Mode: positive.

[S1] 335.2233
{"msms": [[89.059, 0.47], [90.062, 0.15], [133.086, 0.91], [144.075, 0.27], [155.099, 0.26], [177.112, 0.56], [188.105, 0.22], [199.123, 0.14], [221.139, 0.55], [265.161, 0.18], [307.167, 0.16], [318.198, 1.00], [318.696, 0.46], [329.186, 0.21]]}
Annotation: Tentative composition C20H31O4+. A better scan would help confirm this. Elutes at 185 s.

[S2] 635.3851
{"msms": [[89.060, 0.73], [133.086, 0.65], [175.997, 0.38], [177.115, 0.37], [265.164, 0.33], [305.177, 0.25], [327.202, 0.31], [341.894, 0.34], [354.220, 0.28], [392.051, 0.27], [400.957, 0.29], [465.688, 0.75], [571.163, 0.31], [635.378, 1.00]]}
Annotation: Tentative composition C28H59O15+. Much of the strong signal is not assigned to this ion. Elutes at 186 s.

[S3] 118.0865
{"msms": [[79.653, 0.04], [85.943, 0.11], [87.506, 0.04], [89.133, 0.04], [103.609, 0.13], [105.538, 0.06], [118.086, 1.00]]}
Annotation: The ion is C5H12NO2+. A better scan would help confirm this. Elutes at 187 s.

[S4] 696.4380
{"msms": [[89.059, 0.05, "C4H9O2+"], [131.069, 0.02, "C6H11O3+"], [133.085, 0.15, "C6H13O3+"], [134.088, 0.02], [175.099, 0.02], [177.112, 0.11, "C8H17O4+"], [265.167, 0.01], [353.211, 0.01, "C23H29O3+"], [397.247, 0.02], [441.275, 0.02], [486.291, 0.01], [679.408, 0.18, "C30H63O16+ (loss of NH3)"], [680.416, 0.08], [696.437, 1.00, "precursor"]]}
Annotation: [M+NH4]+ of C30H62O16, probably HO-PEG15-OH, OCCOCCOCCOCCOCCOCCOCCOCCOCCOCCOCCOCCOCCOCCOCCO. Likely class: Organooxygen compounds. Estimated probability 0.73. Elutes at 189 s.
Structure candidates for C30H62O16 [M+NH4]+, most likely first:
  HO-PEG15-OH, OCCOCCOCCOCCOCCOCCOCCOCCOCCOCCOCCOCCOCCOCCOCCO (0.73)
  other (0.27)

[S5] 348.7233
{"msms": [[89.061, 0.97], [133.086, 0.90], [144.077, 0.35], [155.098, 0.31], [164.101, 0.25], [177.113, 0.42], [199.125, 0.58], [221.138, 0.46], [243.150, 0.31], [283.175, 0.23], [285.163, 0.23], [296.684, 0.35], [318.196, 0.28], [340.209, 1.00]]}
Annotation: By mass alone: 89.061 C4H9O2+. Often a marker: 89.061 (polyethylene glycol unit); isomers are possible. Elutes at 189 s.

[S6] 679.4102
{"msms": [[89.059, 0.27, "C4H9O2+"], [131.069, 0.44, "C6H11O3+"], [133.087, 0.45], [177.112, 0.56, "C8H17O4+"], [177.144, 0.29], [221.138, 0.57, "C10H21O5+"], [265.161, 0.40, "C19H21O+"], [310.107, 0.27], [317.874, 0.26], [396.139, 0.29], [408.849, 0.27], [415.256, 0.27, "C18H39O10+"], [529.316, 0.31], [679.409, 1.00, "precursor"]]}
Annotation: [M+H]+ of C30H62O16, probably HO-PEG15-OH, OCCOCCOCCOCCOCCOCCOCCOCCOCCOCCOCCOCCOCCOCCOCCO. Estimated probability 0.83. Elutes at 189 s.
Structure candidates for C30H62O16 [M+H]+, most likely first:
  HO-PEG15-OH, OCCOCCOCCOCCOCCOCCOCCOCCOCCOCCOCCOCCOCCOCCOCCO (0.83)
  other (0.17)

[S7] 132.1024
{"msms": [[76.892, 0.08], [85.912, 0.05], [86.096, 0.74, "C5H12N+ (loss of CH2O2)"], [87.099, 0.09], [97.027, 0.08], [109.032, 0.09], [111.019, 0.08], [113.060, 0.07], [114.062, 0.06], [116.002, 0.06], [132.102, 1.00, "precursor"]]}
Annotation: Likely formula C6H13NO2 ([M+H]+, ion C6H14NO2+). Likely class: Carboxylic acids and derivatives. A better scan would help confirm this. Estimated probability 0.76. Elutes at 190 s.
Structure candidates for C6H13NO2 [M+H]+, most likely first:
  Leucine, CC(C)CC(N)C(=O)O (0.11)
  Isoleucine, CCC(C)C(N)C(=O)O (0.03)
  other (0.86)

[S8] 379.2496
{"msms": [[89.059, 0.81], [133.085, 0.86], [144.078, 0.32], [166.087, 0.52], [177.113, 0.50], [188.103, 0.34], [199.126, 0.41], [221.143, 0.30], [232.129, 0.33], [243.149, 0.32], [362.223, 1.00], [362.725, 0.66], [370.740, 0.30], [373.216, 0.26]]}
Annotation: Neutral losses: NH3 to 362.223. By mass alone: 89.059 C4H9O2+. Often a marker: 89.059 (polyethylene glycol unit); isomers are possible. Elutes at 192 s.

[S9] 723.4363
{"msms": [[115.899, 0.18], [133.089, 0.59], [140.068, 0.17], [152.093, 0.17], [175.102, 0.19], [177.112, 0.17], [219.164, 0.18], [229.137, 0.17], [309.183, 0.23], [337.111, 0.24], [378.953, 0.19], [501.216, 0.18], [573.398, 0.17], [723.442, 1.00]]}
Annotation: Not annotated. Elutes at 192 s.

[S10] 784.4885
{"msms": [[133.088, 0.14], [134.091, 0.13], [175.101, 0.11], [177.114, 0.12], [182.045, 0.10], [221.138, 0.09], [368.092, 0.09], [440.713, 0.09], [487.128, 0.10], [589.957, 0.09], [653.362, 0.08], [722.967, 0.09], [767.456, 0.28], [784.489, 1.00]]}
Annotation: Tentative composition C34H74NO18+. A better scan would help confirm this. Elutes at 195 s.

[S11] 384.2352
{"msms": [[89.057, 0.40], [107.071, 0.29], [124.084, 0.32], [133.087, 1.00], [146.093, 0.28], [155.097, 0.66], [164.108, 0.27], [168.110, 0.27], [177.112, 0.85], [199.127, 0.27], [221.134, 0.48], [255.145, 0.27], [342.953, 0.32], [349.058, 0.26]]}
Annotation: Tentative composition C18H35NNaO6+. This ion alone may not settle the call. Elutes at 196 s.

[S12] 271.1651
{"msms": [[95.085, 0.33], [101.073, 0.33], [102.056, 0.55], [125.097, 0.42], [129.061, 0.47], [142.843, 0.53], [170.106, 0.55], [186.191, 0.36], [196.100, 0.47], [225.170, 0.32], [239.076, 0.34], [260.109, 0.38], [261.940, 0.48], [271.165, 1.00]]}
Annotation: The ion is C13H23N2O4+. A better scan would help confirm this. Much of the strong signal is not assigned to this ion. Elutes at 197 s.

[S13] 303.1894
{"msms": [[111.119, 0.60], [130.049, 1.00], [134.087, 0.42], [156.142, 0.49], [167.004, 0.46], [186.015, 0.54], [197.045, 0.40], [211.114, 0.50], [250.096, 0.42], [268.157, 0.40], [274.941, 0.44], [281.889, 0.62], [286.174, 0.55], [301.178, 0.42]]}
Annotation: Tentative composition C14H27N2O5+. A better scan would help confirm this. Much of the strong signal is not assigned to this ion. Elutes at 198 s.

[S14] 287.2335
{"msms": [[104.932, 0.10], [107.081, 0.10, "C3H11N2O2+"], [140.141, 0.10], [175.038, 0.10], [175.086, 0.10], [177.017, 0.09], [180.082, 0.10], [184.171, 1.00, "C11H22NO+"], [185.171, 0.12], [209.129, 0.09], [251.068, 0.10], [251.166, 0.12], [258.074, 0.09], [287.237, 0.08]]}
Annotation: The ion is C15H31N2O3+. A better scan would help confirm this. Estimated probability 0.90. Elutes at 199 s.
Structure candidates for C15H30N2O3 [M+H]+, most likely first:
  carboxymethyl-dimethyl-[3-(octanoylamino)propyl]azanium, CCCCCCCC(=O)NCCC[N+](C)(C)CC(=O)[O-] (0.19)
  other (0.81)

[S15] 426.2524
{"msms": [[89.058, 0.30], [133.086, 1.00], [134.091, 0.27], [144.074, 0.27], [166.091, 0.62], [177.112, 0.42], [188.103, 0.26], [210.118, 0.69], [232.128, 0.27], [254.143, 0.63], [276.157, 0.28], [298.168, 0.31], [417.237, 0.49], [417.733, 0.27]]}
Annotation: By mass alone: 89.058 C4H9O2+. Often a marker: 89.058 (polyethylene glycol unit); isomers are possible. Elutes at 199 s.

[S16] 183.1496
{"msms": [[82.962, 0.04], [112.954, 0.05], [113.961, 0.04], [141.959, 0.05], [142.974, 0.04], [156.139, 1.00, "C9H18NO+ (loss of HCN)"], [157.142, 0.13], [159.968, 0.09], [177.984, 0.05], [178.995, 0.06], [183.150, 0.85, "precursor"]]}
Annotation: Likely formula C10H18N2O ([M+H]+, ion C10H19N2O+). A better scan would help confirm this. Estimated probability 0.91. Elutes at 200 s.

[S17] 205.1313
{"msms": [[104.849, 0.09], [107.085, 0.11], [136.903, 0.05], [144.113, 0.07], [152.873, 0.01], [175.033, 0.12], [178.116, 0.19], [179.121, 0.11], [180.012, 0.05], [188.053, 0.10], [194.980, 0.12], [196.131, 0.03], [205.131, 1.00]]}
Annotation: Tentative composition C10H18N2NaO+. A better scan would help confirm this. Elutes at 200 s.

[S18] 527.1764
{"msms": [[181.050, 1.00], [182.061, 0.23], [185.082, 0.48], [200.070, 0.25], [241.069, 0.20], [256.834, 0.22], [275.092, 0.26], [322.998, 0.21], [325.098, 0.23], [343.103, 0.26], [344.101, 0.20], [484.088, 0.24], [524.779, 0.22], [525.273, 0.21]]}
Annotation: Tentative composition C24H31O13+. Much of the strong signal is not assigned to this ion. Elutes at 201 s.

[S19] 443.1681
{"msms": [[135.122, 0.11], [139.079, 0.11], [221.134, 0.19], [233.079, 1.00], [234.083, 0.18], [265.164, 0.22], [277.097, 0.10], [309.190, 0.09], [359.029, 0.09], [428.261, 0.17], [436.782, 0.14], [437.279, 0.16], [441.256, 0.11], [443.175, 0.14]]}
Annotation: Tentative composition C22H28NaO8+. Elutes at 202 s.

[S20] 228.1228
{"msms": [[101.001, 0.20], [105.033, 0.24, "C7H5O+"], [139.051, 0.15], [149.059, 1.00, "C9H9O2+ (loss of C2H9NO2)"], [149.080, 0.19, "C6H13O4+ (loss of C5H5N)"], [150.065, 0.15], [182.163, 0.08], [184.173, 0.21], [186.954, 0.13], [198.933, 0.06], [211.099, 0.35], [211.132, 0.16], [212.092, 0.12, "C10H14NO4+ (loss of CH4)"], [228.124, 0.19, "precursor"]]}
Annotation: Tentative composition C11H18NO4+. Estimated probability 0.64. Elutes at 202 s.
Structure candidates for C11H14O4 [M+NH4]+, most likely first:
  2-(2-Hydroxyethoxy)ethyl benzoate, O=C(OCCOCCO)c1ccccc1 (0.26)
  other (0.74)

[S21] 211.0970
{"msms": [[88.025, 0.09], [89.058, 0.09], [94.062, 0.08], [105.033, 0.59, "C7H5O+ benzoyl"], [105.069, 0.07, "C8H9+"], [106.037, 0.09], [130.032, 0.08], [149.060, 1.00, "C9H9O2+ (loss of C2H6O2)"], [150.063, 0.17], [186.978, 0.08], [187.961, 0.07], [193.147, 0.07], [195.127, 0.18], [211.101, 0.08]]}
Annotation: [M+H]+ of C11H14O4, probably 2-(2-Hydroxyethoxy)ethyl benzoate, O=C(OCCOCCO)c1ccccc1. Likely class: Benzene and substituted derivatives. A better scan would help confirm this. Estimated probability 0.77. Elutes at 203 s.
Structure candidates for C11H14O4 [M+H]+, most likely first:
  2-(2-Hydroxyethoxy)ethyl benzoate, O=C(OCCOCCO)c1ccccc1 (0.77)
  other (0.23)

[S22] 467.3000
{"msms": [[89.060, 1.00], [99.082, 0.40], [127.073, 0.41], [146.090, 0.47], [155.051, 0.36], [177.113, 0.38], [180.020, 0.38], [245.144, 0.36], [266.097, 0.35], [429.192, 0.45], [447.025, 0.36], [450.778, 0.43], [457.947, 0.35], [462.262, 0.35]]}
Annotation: Tentative composition C26H43O7+. Much of the strong signal is not assigned to this ion. Elutes at 206 s.

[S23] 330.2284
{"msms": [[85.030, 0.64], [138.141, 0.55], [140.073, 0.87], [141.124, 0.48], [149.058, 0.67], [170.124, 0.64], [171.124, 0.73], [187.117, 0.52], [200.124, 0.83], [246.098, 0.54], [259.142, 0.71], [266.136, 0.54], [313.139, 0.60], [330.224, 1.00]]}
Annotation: Tentative composition C17H32NO5+. A better scan would help confirm this. Much of the strong signal is not assigned to this ion. Elutes at 207 s.

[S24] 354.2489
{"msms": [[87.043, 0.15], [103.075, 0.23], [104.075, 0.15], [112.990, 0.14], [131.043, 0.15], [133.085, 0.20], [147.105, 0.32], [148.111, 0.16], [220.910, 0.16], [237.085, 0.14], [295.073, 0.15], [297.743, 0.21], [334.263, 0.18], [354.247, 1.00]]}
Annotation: By mass alone: 87.043 C4H7O2+. Elutes at 210 s.

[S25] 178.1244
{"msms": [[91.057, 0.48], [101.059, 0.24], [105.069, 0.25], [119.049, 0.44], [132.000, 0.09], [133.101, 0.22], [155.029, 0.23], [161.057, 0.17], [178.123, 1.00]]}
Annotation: The ion is C11H16NO+. A better scan would help confirm this. Elutes at 211 s.

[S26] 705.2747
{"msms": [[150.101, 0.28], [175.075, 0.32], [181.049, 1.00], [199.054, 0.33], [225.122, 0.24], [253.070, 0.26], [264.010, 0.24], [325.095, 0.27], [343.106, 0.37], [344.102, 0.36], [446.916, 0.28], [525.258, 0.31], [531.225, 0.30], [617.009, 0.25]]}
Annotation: The ion is C35H45O15+. A better scan would help confirm this. Much of the strong signal is not assigned to this ion. Elutes at 213 s.

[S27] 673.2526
{"msms": [[97.029, 0.26, "C5H5O2+"], [151.038, 0.36, "C8H7O3+"], [152.040, 0.24], [181.048, 1.00], [277.074, 0.53, "C7H17O11+"], [284.104, 0.23], [295.090, 0.26], [313.093, 0.42, "C14H17O8+"], [327.116, 0.24], [331.159, 0.23, "C12H27O10+"], [345.170, 0.23], [379.150, 0.22], [401.188, 0.24], [636.111, 0.23]]}
Annotation: Tentative composition C32H42NaO14+. A better scan would help confirm this. Estimated probability 0.74. Elutes at 215 s.

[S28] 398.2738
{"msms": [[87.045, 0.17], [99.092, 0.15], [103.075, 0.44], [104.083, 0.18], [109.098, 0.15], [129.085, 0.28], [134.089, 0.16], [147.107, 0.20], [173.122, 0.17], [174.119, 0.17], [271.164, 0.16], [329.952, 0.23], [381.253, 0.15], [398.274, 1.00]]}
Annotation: By mass alone: 104.083 C3H10N3O+, 99.092 C5H11N2+, 87.045 C4H7O2+. Elutes at 216 s.

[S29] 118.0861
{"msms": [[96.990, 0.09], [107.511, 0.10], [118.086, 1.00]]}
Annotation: Tentative composition C5H12NO2+. A better scan would help confirm this. Elutes at 218 s.

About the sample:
Source: Homo sapiens
Instrument: maXis
Study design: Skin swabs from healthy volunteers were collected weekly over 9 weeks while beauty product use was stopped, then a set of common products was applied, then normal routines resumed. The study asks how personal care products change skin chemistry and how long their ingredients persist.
Sample metadata: material: skin swab, Armpit; treatment: common beauty products applied; clinical group: healthy; method: C18 positive ESI, maXis Q-TOF; time: week 6
Dataset: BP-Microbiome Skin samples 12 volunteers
